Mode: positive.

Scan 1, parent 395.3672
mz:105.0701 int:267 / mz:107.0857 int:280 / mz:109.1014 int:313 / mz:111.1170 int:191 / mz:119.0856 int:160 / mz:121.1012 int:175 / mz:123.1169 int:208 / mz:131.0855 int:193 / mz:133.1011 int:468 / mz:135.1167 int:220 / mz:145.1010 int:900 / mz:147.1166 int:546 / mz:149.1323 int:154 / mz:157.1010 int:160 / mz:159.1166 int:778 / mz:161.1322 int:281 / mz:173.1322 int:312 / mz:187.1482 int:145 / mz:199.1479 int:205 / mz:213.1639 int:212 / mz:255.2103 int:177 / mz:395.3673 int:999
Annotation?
Low-mass fragments fit 173.1322 C13H17+, 161.1322 C12H17+, 159.1166 C12H15+, 157.1010 C12H13+, 149.1323 C11H17+, 147.1166 C11H15+, 145.1010 C11H13+, 135.1167 C10H15+, 133.1011 C10H13+, 131.0855 C10H11+, 123.1169 C9H15+, 121.1012 C9H13+, 119.0856 C9H11+, 111.1170 C8H15+, 109.1014 C8H13+, 107.0857 C8H11+, 105.0701 C8H9+. tR 442 s.

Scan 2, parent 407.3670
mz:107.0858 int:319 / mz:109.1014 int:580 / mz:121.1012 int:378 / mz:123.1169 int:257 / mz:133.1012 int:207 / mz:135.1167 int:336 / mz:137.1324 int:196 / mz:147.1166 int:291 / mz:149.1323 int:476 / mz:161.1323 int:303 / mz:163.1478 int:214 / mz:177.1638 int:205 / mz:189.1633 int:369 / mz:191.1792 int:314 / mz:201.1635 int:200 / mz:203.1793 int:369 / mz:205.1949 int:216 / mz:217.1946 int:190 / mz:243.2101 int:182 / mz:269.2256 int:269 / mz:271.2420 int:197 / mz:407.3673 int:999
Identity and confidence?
Low-mass fragments fit 163.1478 C12H19+, 161.1323 C12H17+, 149.1323 C11H17+, 147.1166 C11H15+, 137.1324 C10H17+, 135.1167 C10H15+, 133.1012 C10H13+, 123.1169 C9H15+, 121.1012 C9H13+, 109.1014 C8H13+, 107.0858 C8H11+. tR 442 s.

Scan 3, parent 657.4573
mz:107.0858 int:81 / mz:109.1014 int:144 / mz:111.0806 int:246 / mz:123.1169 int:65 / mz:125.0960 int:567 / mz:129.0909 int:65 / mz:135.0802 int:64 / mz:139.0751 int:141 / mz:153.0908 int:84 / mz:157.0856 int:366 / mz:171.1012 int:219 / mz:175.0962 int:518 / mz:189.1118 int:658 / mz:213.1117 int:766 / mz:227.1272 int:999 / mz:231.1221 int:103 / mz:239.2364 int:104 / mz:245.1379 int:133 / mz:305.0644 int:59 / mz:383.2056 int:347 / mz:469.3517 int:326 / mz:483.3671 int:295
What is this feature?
Low-mass fragments fit 157.0856 C8H13O3+, 135.0802 C9H11O+, 129.0909 C7H13O2+, 125.0960 C8H13O+, 123.1169 C9H15+, 111.0806 C7H11O+, 109.1014 C8H13+, 107.0858 C8H11+. tR 443 s.

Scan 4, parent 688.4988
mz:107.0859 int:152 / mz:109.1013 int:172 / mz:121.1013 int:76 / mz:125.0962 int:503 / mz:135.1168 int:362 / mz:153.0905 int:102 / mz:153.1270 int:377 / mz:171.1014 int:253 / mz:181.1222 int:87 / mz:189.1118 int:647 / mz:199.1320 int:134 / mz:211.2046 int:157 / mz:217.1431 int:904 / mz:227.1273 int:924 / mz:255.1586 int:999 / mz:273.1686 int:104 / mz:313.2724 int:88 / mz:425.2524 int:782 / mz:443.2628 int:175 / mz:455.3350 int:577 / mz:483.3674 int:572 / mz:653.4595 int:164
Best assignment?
Low-mass fragments fit 171.1014 C9H15O3+, 135.1168 C10H15+, 125.0962 C8H13O+, 121.1013 C9H13+, 109.1013 C8H13+, 107.0859 C8H11+. tR 444 s.

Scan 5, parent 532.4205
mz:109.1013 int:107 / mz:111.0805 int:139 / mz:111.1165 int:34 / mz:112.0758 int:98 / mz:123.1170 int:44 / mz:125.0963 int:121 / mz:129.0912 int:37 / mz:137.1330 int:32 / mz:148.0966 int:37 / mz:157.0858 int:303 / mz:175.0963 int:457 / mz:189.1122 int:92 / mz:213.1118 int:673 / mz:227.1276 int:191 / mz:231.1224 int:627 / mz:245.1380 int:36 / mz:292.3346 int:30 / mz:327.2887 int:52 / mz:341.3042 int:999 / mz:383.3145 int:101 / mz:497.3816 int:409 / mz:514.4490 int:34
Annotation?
Low-mass fragments fit 157.0858 C8H13O3+, 125.0963 C8H13O+, 112.0758 C6H10NO+, 111.0805 C7H11O+, 109.1013 C8H13+. tR 444 s.

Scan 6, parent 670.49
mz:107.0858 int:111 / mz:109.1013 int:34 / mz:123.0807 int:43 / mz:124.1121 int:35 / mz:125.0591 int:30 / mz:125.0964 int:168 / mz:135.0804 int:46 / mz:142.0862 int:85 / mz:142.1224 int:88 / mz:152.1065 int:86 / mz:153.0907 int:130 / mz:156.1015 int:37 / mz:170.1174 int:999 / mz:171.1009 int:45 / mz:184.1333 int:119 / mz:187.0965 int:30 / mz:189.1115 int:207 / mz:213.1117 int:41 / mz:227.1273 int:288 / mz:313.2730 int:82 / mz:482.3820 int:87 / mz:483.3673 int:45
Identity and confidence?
Low-mass fragments fit 170.1174 C9H16NO2+, 142.1224 C8H16NO+, 142.0862 C7H12NO2+, 125.0964 C8H13O+, 107.0858 C8H11+. tR 445 s.

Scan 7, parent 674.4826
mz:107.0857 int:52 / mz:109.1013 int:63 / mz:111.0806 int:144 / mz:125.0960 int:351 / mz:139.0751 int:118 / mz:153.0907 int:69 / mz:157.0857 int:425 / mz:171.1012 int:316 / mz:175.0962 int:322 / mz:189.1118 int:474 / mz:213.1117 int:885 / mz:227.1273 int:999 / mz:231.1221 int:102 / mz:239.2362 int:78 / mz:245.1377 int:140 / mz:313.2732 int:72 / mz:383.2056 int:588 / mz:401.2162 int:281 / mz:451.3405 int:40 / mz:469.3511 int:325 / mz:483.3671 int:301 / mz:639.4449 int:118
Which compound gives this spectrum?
Low-mass fragments fit 157.0857 C8H13O3+, 125.0960 C8H13O+, 111.0806 C7H11O+, 109.1013 C8H13+, 107.0857 C8H11+. tR 446 s.

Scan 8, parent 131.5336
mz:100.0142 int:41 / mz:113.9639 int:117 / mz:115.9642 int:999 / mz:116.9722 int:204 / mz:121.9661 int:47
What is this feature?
Reads as inorganic or metal-containing ion. Confidence 0.80. tR 446 s.

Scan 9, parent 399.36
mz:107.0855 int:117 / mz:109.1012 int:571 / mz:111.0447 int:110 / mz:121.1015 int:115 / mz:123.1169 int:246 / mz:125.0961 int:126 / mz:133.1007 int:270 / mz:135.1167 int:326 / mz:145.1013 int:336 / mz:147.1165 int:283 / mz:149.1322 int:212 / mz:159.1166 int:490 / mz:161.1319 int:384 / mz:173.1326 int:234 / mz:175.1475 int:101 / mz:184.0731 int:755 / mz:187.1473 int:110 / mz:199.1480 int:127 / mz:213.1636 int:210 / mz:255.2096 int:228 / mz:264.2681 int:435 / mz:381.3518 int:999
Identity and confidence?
Low-mass fragments fit 173.1326 C13H17+, 161.1319 C12H17+, 159.1166 C12H15+, 149.1322 C11H17+, 147.1165 C11H15+, 145.1013 C11H13+, 135.1167 C10H15+, 133.1007 C10H13+, 125.0961 C8H13O+, 123.1169 C9H15+, 121.1015 C9H13+, 109.1012 C8H13+, 107.0855 C8H11+. tR 447 s.

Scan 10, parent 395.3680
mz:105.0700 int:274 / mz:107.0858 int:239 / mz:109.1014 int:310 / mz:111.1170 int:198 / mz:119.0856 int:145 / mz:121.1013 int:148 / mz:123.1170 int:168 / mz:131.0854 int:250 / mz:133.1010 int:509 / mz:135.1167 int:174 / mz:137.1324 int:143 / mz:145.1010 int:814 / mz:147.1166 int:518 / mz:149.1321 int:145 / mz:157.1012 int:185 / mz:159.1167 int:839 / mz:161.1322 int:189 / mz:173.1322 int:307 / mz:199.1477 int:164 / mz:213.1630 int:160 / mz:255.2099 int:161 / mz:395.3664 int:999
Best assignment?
Low-mass fragments fit 173.1322 C13H17+, 161.1322 C12H17+, 159.1167 C12H15+, 157.1012 C12H13+, 149.1321 C11H17+, 147.1166 C11H15+, 145.1010 C11H13+, 137.1324 C10H17+, 135.1167 C10H15+, 133.1010 C10H13+, 131.0854 C10H11+, 123.1170 C9H15+, 121.1013 C9H13+, 119.0856 C9H11+, 111.1170 C8H15+, 109.1014 C8H13+, 107.0858 C8H11+, 105.0700 C8H9+. tR 448 s.

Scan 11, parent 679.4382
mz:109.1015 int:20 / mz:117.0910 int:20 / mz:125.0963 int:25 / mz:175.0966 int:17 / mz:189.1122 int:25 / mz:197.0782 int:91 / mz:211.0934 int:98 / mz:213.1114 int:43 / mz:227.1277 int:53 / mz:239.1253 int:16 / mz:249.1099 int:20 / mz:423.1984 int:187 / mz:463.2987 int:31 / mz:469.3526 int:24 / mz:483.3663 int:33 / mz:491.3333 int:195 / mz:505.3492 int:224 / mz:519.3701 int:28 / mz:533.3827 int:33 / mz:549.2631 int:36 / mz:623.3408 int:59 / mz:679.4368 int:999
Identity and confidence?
Low-mass fragments fit 125.0963 C8H13O+, 117.0910 C6H13O2+, 109.1015 C8H13+. tR 449 s.

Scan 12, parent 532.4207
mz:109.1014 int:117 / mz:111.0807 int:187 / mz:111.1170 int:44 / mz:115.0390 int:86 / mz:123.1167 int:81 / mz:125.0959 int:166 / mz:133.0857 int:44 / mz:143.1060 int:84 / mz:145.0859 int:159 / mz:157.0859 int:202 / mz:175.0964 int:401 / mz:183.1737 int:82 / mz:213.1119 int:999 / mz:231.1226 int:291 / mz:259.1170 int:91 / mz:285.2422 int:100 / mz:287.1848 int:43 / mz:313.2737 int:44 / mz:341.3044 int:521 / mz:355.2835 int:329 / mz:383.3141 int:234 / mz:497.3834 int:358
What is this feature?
Low-mass fragments fit 157.0859 C8H13O3+, 145.0859 C7H13O3+, 125.0959 C8H13O+, 123.1167 C9H15+, 115.0390 C5H7O3+, 111.0807 C7H11O+, 109.1014 C8H13+. tR 450 s.

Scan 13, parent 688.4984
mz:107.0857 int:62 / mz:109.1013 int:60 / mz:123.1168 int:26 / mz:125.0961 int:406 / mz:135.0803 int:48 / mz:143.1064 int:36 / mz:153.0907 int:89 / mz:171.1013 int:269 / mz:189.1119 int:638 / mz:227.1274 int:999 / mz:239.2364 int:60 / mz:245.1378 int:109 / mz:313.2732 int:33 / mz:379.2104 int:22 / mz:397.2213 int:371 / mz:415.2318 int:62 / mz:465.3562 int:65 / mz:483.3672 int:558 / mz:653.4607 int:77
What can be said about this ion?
Low-mass fragments fit 171.1013 C9H15O3+, 125.0961 C8H13O+, 109.1013 C8H13+, 107.0857 C8H11+. tR 450 s.

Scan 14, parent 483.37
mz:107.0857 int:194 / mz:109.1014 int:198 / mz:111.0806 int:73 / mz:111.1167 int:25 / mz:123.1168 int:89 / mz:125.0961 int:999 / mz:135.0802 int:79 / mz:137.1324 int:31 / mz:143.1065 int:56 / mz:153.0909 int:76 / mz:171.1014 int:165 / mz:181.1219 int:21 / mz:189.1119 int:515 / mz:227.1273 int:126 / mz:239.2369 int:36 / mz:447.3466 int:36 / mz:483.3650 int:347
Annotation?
Low-mass fragments fit 171.1014 C9H15O3+, 143.1065 C8H15O2+, 135.0802 C9H11O+, 125.0961 C8H13O+, 123.1168 C9H15+, 111.0806 C7H11O+, 109.1014 C8H13+, 107.0857 C8H11+. tR 451 s.

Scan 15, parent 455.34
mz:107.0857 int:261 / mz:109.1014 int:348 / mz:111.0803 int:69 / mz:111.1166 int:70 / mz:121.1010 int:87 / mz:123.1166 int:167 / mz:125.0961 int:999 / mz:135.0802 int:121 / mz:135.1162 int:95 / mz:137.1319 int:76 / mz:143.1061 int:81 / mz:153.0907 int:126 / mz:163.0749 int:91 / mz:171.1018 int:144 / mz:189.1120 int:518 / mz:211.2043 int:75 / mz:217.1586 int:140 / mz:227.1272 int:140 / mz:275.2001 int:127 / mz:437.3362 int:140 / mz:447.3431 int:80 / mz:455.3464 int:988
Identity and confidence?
Low-mass fragments fit 171.1018 C9H15O3+, 137.1319 C10H17+, 135.1162 C10H15+, 135.0802 C9H11O+, 125.0961 C8H13O+, 123.1166 C9H15+, 121.1010 C9H13+, 111.1166 C8H15+, 111.0803 C7H11O+, 109.1014 C8H13+, 107.0857 C8H11+. tR 451 s.

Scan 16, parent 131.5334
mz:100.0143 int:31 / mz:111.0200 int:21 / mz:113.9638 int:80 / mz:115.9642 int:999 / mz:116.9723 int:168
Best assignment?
Reads as inorganic or metal-containing ion. Confidence 0.80. tR 452 s.

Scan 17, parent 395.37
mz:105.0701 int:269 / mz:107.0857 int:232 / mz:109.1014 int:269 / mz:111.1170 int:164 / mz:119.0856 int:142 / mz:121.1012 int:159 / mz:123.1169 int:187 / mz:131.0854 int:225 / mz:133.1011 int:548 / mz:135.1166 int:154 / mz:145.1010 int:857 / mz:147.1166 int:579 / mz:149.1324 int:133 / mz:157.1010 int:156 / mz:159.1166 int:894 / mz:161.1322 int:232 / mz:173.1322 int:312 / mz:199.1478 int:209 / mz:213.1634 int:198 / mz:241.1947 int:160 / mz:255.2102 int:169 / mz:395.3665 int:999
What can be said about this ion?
Low-mass fragments fit 173.1322 C13H17+, 161.1322 C12H17+, 159.1166 C12H15+, 157.1010 C12H13+, 149.1324 C11H17+, 147.1166 C11H15+, 145.1010 C11H13+, 135.1166 C10H15+, 133.1011 C10H13+, 131.0854 C10H11+, 123.1169 C9H15+, 121.1012 C9H13+, 119.0856 C9H11+, 111.1170 C8H15+, 109.1014 C8H13+, 107.0857 C8H11+, 105.0701 C8H9+. tR 455 s.

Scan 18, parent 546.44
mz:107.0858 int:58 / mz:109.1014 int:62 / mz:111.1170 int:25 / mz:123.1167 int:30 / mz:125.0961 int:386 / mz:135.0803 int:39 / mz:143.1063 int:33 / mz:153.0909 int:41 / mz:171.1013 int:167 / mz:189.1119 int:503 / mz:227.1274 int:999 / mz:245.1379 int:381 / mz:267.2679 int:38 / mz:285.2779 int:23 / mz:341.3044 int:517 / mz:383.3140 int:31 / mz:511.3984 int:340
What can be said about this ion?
Low-mass fragments fit 171.1013 C9H15O3+, 125.0961 C8H13O+, 109.1014 C8H13+, 107.0858 C8H11+. tR 455 s.

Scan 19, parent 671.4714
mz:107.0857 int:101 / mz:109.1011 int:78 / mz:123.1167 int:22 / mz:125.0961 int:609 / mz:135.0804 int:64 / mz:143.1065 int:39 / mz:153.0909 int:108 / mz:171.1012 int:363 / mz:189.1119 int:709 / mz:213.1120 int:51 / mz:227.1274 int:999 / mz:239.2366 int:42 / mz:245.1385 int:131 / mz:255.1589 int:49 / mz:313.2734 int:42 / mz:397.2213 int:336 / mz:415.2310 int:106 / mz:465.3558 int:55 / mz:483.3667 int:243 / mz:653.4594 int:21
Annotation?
Low-mass fragments fit 135.0804 C9H11O+, 125.0961 C8H13O+, 109.1011 C8H13+, 107.0857 C8H11+. tR 455 s.

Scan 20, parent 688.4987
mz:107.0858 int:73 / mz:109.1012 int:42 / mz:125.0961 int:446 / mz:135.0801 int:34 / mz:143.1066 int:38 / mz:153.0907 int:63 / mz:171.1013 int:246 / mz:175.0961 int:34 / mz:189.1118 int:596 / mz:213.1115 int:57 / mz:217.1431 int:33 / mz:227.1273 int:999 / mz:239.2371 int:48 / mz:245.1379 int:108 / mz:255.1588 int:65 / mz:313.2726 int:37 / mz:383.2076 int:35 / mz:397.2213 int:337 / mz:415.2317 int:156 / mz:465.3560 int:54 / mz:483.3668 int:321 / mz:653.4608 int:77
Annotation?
Low-mass fragments fit 171.1013 C9H15O3+, 125.0961 C8H13O+, 107.0858 C8H11+. tR 456 s.

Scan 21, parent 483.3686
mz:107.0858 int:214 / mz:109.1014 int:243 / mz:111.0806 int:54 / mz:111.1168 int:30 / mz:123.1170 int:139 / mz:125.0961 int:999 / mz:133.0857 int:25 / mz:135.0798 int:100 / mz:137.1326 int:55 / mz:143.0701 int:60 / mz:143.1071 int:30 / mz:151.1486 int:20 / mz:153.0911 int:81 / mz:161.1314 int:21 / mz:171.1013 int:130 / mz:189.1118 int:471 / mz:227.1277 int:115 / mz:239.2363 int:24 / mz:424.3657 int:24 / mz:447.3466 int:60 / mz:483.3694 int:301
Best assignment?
Low-mass fragments fit 171.1013 C9H15O3+, 143.0701 C7H11O3+, 137.1326 C10H17+, 125.0961 C8H13O+, 123.1170 C9H15+, 111.0806 C7H11O+, 109.1014 C8H13+, 107.0858 C8H11+. tR 457 s.

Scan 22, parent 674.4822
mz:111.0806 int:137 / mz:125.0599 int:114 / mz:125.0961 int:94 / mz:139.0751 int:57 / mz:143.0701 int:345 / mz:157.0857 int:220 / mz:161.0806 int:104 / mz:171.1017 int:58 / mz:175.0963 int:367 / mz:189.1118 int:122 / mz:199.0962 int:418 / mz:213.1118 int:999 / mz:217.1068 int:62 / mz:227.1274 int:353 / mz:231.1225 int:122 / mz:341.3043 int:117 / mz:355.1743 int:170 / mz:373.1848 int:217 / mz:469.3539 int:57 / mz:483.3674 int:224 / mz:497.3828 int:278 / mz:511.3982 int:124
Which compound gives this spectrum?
Low-mass fragments fit 171.1017 C9H15O3+, 157.0857 C8H13O3+, 143.0701 C7H11O3+, 125.0961 C8H13O+, 125.0599 C7H9O2+, 111.0806 C7H11O+. tR 457 s.

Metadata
Listed for the study as a whole: Homo sapiens, Felis catus
Mass spectrometer: qExactive
Extract: 70% methanol swab extract
Method: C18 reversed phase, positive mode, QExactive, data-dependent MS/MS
Study: Fermentation Festival Samples GNPS
